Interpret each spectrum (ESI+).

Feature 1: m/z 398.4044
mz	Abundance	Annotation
115.966	13
131.089	11
145.105	15
159.120	14
350.382	20	C24H48N+ loss of CH4O2
351.385	11
362.378	18	C25H48N+ loss of 2 H2O
380.393	100	C25H50NO+ loss of H2O
381.398	37
Best ion formula, uncertain: C25H52NO2+. This scan alone may not settle the call. (p = 0.67). Eluted at 583 s.

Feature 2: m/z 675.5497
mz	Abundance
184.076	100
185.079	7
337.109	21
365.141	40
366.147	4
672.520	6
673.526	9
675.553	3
Best ion formula, uncertain: C37H76N2O6P+. This scan alone may not settle the call. (p = 0.56). Eluted at 559 s.

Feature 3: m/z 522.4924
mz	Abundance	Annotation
238.255	21	C16H32N+
250.255	100	C17H32N+
251.259	20
264.271	7	C18H34N+
268.266	17	C17H34NO+
269.272	3
504.482	6	C33H62NO2+ loss of H2O
Tentatively the lipid Cer 33:2;O2 (C33H63NO3, [M+H]+). (p = 0.59). Eluted at 610 s.

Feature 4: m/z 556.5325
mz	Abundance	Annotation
238.257	6
252.272	9	C17H34N+
254.287	7	C17H36N+
266.288	38	C18H36N+
267.291	9
270.279	5	C17H36NO+
272.261	20	C16H34NO2+
284.297	63	C18H38NO+
285.298	14
520.513	9	C34H66NO2+ loss of 2 H2O
521.513	7
538.523	100	C34H68NO3+ loss of H2O
539.529	32
Probably Cer 34:0;O3, C34H69NO4, as [M+H]+. (p = 0.85). Eluted at 642 s.

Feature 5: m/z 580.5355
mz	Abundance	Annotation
252.239	25
262.256	32	C18H32N+
263.244	26
264.273	13
268.267	14	C17H34NO+
280.267	100	C18H34NO+
281.271	26
282.278	12	C18H36NO+
294.281	12	C19H36NO+
298.275	36	C18H36NO2+
308.299	68	C20H38NO+
309.302	17
326.306	15	C20H40NO2+
562.523	16	C36H68NO3+ loss of H2O
Best ion formula, uncertain: C36H70NO4+. (p = 0.79). Eluted at 601 s.

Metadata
Source: Homo sapiens
MS platform: maXis
Preparation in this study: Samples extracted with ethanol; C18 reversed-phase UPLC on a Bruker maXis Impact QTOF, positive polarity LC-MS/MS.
Method: C18 RP-UPLC maXis Impact positive mode
Clinical group: healthy late preterm infant
Material: skin swab
Tags: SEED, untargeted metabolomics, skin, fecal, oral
